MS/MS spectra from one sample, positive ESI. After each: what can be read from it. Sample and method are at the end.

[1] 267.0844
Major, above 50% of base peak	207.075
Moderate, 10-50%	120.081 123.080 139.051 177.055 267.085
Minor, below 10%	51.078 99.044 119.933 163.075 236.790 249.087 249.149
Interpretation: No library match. No formula scored well. Small ions: 139.051 C6H7N2O2+, 120.081 C8H10N+, 99.044 C5H7O2+. Commonly read as 120.081 (phenylalanine immonium), though other structures fit. It comes off at 0.4 min.

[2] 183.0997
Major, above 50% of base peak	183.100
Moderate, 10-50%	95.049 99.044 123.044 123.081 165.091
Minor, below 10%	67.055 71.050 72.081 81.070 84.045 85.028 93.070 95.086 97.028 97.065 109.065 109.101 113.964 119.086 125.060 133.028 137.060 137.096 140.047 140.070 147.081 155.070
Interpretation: Best ion formula, uncertain: C6H11N6O+. This scan alone may not settle the call. It comes off at 0.7 min.

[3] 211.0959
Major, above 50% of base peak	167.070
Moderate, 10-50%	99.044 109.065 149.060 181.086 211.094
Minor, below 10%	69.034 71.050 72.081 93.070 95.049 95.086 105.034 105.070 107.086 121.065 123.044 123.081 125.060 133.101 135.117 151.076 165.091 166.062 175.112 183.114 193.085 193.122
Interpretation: Best ion formula, uncertain: C11H15O4+. May be an in-source fragment. Confidence 0.75. It comes off at 0.6 min.
Assigned peaks: 69.034 C4H5O+ (loss of C7H10O3); 71.050 C4H7O+ (loss of C7H8O3); 93.070 C7H9+ (loss of C4H6O4); 95.049 C6H7O+ (loss of C5H8O3); 95.086 C7H11+ (loss of C4H4O4); 99.044 C5H7O2+ (loss of C6H8O2); 105.034 C7H5O+ (loss of C4H10O3); 105.070 C8H9+ (loss of C3H6O4); 107.086 C8H11+ (loss of C3H4O4); 109.065 C7H9O+ (loss of C4H6O3); 121.065 C8H9O+ (loss of C3H6O3); 123.044 C7H7O2+ (loss of C4H8O2); 123.081 C8H11O+ (loss of C3H4O3); 125.060 C7H9O2+ (loss of C4H6O2); 133.101 C10H13+ (loss of CH2O4); 149.060 C9H9O2+ (loss of C2H6O2); 151.076 C9H11O2+ (loss of C2H4O2); 165.091 C10H13O2+ (loss of CH2O2); 167.070 C9H11O3+ (loss of C2H4O); 181.086 C10H13O3+ (loss of CH2O)

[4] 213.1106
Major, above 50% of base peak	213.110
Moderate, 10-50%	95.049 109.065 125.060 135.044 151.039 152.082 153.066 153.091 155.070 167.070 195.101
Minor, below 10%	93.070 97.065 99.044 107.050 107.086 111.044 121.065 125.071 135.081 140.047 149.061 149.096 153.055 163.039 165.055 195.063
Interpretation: Best ion formula, uncertain: C9H18NaO4+. This scan alone may not settle the call. It comes off at 0.5 min.

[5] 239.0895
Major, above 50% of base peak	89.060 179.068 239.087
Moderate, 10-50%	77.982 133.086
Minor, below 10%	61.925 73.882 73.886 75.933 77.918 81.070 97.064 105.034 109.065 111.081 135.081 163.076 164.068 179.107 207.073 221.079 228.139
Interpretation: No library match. Candidate ion formulas, none certain: C10H16NaO5+ 0.25. Precursor loses C2H4O2 to 179.068. Small ions: 133.086 C6H13O3+, 109.065 C7H9O+, 89.060 C4H9O2+. Commonly read as 133.086 (polyethylene glycol unit), 89.060 (polyethylene glycol unit), though other structures fit. It comes off at 0.6 min.

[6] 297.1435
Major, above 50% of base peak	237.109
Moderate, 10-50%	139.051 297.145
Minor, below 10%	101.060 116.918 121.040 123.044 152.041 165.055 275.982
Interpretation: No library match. No formula scored well. Small ions: 139.051 C6H7N2O2+, 123.044 C7H7O2+, 101.060 C5H9O2+. It comes off at 0.5 min.

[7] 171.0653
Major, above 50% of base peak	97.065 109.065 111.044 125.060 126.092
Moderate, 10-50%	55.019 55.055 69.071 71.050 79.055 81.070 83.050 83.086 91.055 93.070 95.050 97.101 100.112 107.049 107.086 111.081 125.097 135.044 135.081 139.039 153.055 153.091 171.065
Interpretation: C8H11O4+; most likely C8H10O4 as [M+H]+. No structure assigned. Confidence 0.73. It comes off at 0.8 min.
Assigned peaks: 55.019 C3H3O+ (loss of C5H8O3); 55.055 C4H7+ (loss of C4H4O4); 69.071 C5H9+ (loss of C3H2O4); 71.050 C4H7O+ (loss of C4H4O3); 79.055 C6H7+ (loss of C2H4O4); 81.070 C6H9+ (loss of C2H2O4); 83.050 C5H7O+ (loss of C3H4O3); 83.086 C6H11+ (loss of C2O4); 91.055 C7H7+ (loss of CH4O4); 93.070 C7H9+ (loss of CH2O4); 95.050 C6H7O+ (loss of C2H4O3); 97.065 C6H9O+ (loss of C2H2O3); 107.049 C7H7O+ (loss of CH2O2 + H2O); 109.065 C7H9O+ (loss of CH2O3); 111.044 C6H7O2+ (loss of C2H4O2); 125.060 C7H9O2+ (loss of CH2O2); 135.044 C8H7O2+ (loss of 2 H2O); 139.039 C7H7O3+ (loss of CH4O); 153.055 C8H9O3+ (loss of H2O); 171.065 precursor

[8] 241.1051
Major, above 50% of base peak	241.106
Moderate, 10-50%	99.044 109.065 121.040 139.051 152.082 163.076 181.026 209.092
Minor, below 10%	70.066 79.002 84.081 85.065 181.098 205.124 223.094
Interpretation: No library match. No formula scored well. Precursor loses H2O to 223.094. Small ions: 152.082 C7H10N3O+, 99.044 C5H7O2+, 85.065 C5H9O+, 84.081 C5H10N+, 70.066 C4H8N+. Commonly read as 84.081 (lysine or pipecolate immonium), 70.066 (proline immonium), though other structures fit. It comes off at 0.4 min.

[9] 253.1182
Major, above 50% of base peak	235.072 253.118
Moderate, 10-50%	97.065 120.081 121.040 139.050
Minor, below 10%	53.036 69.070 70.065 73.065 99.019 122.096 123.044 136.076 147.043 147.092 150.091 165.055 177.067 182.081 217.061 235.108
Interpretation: C12H17N2O4+; most likely C12H16N2O4 as [M+H]+. No structure assigned. Confidence 0.93. It comes off at 0.5 min.
Assigned peaks: 69.070 C5H9+ (loss of C7H8N2O4); 73.065 C4H9O+ (loss of C8H8N2O3); 97.065 C6H9O+ (loss of C6H8N2O3); 120.081 C8H10N+ (loss of C4H7NO4); 121.040 C6H5N2O+ (loss of C6H12O3); 136.076 C8H10NO+ (loss of C4H7NO3); 139.050 C6H7N2O2+ (loss of C6H10O2); 182.081 C9H12NO3+ (loss of C3H5NO); 235.108 C12H15N2O3+ (loss of H2O); 253.118 precursor

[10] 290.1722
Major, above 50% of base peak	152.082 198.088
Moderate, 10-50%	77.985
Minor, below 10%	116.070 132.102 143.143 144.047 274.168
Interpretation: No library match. No formula scored well. Small ions: 143.143 C9H19O+, 116.070 C5H10NO2+. It comes off at 0.7 min.

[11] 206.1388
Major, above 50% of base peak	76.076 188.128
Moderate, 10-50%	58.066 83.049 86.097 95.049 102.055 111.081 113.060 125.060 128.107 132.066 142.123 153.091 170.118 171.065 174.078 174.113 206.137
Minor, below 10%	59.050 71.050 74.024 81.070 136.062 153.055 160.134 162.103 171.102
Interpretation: Likely Dexpanthenol, CC(C)(CO)C(O)C(=O)NCCCO or a close isomer (C9H19NO4, [M+H]+). Confidence 0.78. It comes off at 0.4 min.
Assigned peaks: 58.066 C3H8N+ (loss of C6H12O4); 59.050 C3H7O+ (loss of C6H13NO3); 71.050 C4H7O+ (loss of C5H13NO3); 74.024 C2H4NO2+ (loss of C7H16O2); 76.076 C3H10NO+ (loss of C6H10O3); 81.070 C6H9+ (loss of C3H11NO4); 83.049 C5H7O+ (loss of C4H13NO3); 86.097 C5H12N+ (loss of C4H8O4); 95.049 C6H7O+ (loss of C3H13NO3); 102.055 C4H8NO2+ (loss of C5H12O2); 111.081 C7H11O+ (loss of C2H9NO3); 113.060 C6H9O2+ (loss of C3H11NO2); 125.060 C7H9O2+ (loss of C2H11NO2); 128.107 C7H14NO+ (loss of C2H6O3); 132.066 C5H10NO3+ (loss of C4H10O); 142.123 C8H16NO+ (loss of CH2O2 + H2O); 153.091 C9H13O2+ (loss of 2 H2O + NH3); 160.134 C8H18NO2+ (loss of CH2O2); 170.118 C9H16NO2+ (loss of 2 H2O); 171.102 C9H15O3+ (loss of H2O + NH3); 174.113 C8H16NO3+ (loss of CH4O); 188.128 C9H18NO3+ (loss of H2O); 206.137 precursor
Candidates for C9H19NO4 [M+H]+, with the chance of each: Dexpanthenol, CC(C)(CO)C(O)C(=O)NCCCO: 0.49; 2,4-dihydroxy-2-(3-hydroxypropylamino)-3,3-dimethylbutanal, CC(C)(CO)C(O)(C=O)NCCCO: 0.04; none of these: 0.47

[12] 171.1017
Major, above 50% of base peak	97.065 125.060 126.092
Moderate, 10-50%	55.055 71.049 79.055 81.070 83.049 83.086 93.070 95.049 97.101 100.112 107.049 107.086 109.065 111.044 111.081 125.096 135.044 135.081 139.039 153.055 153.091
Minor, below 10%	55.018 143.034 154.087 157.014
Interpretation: C9H15O3+; most likely C9H14O3 as [M+H]+. No structure assigned. Confidence 0.92. It comes off at 0.9 min.
Assigned peaks: 55.018 C3H3O+ (loss of C6H12O2); 55.055 C4H7+ (loss of C5H8O3); 71.049 C4H7O+ (loss of C5H8O2); 79.055 C6H7+ (loss of C3H8O3); 81.070 C6H9+ (loss of C3H6O3); 83.049 C5H7O+ (loss of C4H8O2); 83.086 C6H11+ (loss of C3H4O3); 93.070 C7H9+ (loss of C2H6O3); 95.049 C6H7O+ (loss of C3H8O2); 97.065 C6H9O+ (loss of C3H6O2); 97.101 C7H13+ (loss of C2H2O3); 107.049 C7H7O+ (loss of C2H8O2); 107.086 C8H11+ (loss of CH2O2 + H2O); 109.065 C7H9O+ (loss of C2H6O2); 111.044 C6H7O2+ (loss of C3H8O); 111.081 C7H11O+ (loss of C2H4O2); 125.060 C7H9O2+ (loss of C2H6O); 125.096 C8H13O+ (loss of CH2O2); 135.081 C9H11O+ (loss of 2 H2O); 153.091 C9H13O2+ (loss of H2O)

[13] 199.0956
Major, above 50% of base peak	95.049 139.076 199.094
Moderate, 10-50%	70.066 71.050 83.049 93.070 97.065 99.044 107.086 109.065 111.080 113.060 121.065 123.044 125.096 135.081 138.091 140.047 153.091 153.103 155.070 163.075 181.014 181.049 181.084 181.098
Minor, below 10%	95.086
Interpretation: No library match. No formula scored well. Precursor loses 2 H2O to 163.075, CH2O2 to 153.091, C2H4O2 to 139.076, CH2O2 + H2O to 135.081. Small ions: 155.070 C8H11O3+, 153.103 C8H13N2O+, 139.076 C8H11O2+, 138.091 C8H12NO+, 135.081 C9H11O+, 125.096 C8H13O+, 123.044 C7H7O2+, 121.065 C8H9O+, 113.060 C6H9O2+, 111.080 C7H11O+, 109.065 C7H9O+, 107.086 C8H11+, 99.044 C5H7O2+, 97.065 C6H9O+, 95.086 C7H11+, 95.049 C6H7O+, 93.070 C7H9+, 83.049 C5H7O+, 71.050 C4H7O+, 70.066 C4H8N+. Commonly read as 70.066 (proline immonium), though other structures fit. It comes off at 0.4 min.

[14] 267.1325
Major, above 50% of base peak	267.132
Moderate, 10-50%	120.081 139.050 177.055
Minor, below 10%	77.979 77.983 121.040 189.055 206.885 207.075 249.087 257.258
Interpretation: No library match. No formula scored well. Small ions: 139.050 C6H7N2O2+, 120.081 C8H10N+. Commonly read as 120.081 (phenylalanine immonium), though other structures fit. It comes off at 0.5 min.

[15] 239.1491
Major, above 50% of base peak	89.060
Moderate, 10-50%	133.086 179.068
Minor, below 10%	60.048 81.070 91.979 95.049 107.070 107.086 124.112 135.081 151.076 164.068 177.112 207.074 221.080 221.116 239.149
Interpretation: [M+H]+ of C10H22O6; best candidate, uncertain: pentaethylene glycol, OCCOCCOCCOCCOCCO. Confidence 0.52. It comes off at 0.6 min.
Assigned peaks: 89.060 C4H9O2+ (loss of C6H14O4); 133.086 C6H13O3+ (loss of C4H10O3); 239.149 precursor
Candidates for C10H22O6 [M+H]+, with the chance of each: pentaethylene glycol, OCCOCCOCCOCCOCCO: 0.52; none of these: 0.48

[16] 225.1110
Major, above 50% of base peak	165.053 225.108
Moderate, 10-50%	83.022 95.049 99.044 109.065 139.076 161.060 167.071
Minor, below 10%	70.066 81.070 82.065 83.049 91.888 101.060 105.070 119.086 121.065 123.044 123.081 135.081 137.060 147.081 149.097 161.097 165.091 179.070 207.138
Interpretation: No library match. No formula scored well. Precursor loses C2H6O to 179.070. Small ions: 167.071 C9H11O3+, 165.091 C10H13O2+, 149.097 C10H13O+, 139.076 C8H11O2+, 137.060 C8H9O2+, 135.081 C9H11O+, 123.044 C7H7O2+, 121.065 C8H9O+, 119.086 C9H11+, 109.065 C7H9O+, 105.070 C8H9+, 101.060 C5H9O2+, 99.044 C5H7O2+, 95.049 C6H7O+, 83.049 C5H7O+, 82.065 C5H8N+, 81.070 C6H9+, 70.066 C4H8N+. It comes off at 0.5 min.

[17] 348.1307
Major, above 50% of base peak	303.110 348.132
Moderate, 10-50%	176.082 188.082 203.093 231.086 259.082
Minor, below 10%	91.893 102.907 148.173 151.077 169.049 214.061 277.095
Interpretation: Best ion formula, uncertain: C15H18N5O5+. Confidence 0.64. It comes off at 0.5 min.
Assigned peaks: 169.049 C8H9O4+ (loss of C7H9N5O); 176.082 C9H10N3O+ (loss of C6H8N2O4); 188.082 C10H10N3O+ (loss of C5H8N2O4); 203.093 C10H11N4O+ (loss of C5H7NO4); 214.061 C11H8N3O2+ (loss of C4H10N2O3); 231.086 C8H13N3O5+•; 303.110 C14H15N4O4+ (loss of CH3NO); 348.132 precursor

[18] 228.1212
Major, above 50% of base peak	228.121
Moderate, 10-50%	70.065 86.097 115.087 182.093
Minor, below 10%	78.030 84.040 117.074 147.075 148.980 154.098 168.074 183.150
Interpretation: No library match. No formula scored well. Small ions: 154.098 C7H12N3O+, 86.097 C5H12N+, 70.065 C4H8N+. Commonly read as 86.097 (leucine or isoleucine immonium), 70.065 (proline immonium), though other structures fit. It comes off at 0.5 min.

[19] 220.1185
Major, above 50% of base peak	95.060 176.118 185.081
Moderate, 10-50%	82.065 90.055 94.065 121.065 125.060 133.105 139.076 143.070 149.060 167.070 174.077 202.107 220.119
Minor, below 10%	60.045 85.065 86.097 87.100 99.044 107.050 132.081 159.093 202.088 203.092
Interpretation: Best ion formula, uncertain: C9H18NO5+. This scan alone may not settle the call. Confidence 0.67. It comes off at 0.5 min.
Assigned peaks: 85.065 C5H9O+ (loss of C4H9NO4); 99.044 C5H7O2+ (loss of C4H11NO3); 107.050 C7H7O+ (loss of C2H11NO4); 121.065 C8H9O+ (loss of CH9NO4); 125.060 C7H9O2+ (loss of C2H9NO3); 139.076 C8H11O2+ (loss of CH7NO3); 143.070 C7H11O3+ (loss of C2H7NO2); 149.060 C9H9O2+ (loss of H9NO3); 167.070 C9H11O3+ (loss of 2 H2O + NH3); 185.081 C9H13O4+ (loss of H2O + NH3); 202.107 C9H16NO4+ (loss of H2O); 203.092 C9H15O5+ (loss of NH3); 220.119 precursor

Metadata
Source: Homo sapiens
MS platform: Q Exactive
Material: skin swab
Project: Pharm vs Control Skin study
MassIVE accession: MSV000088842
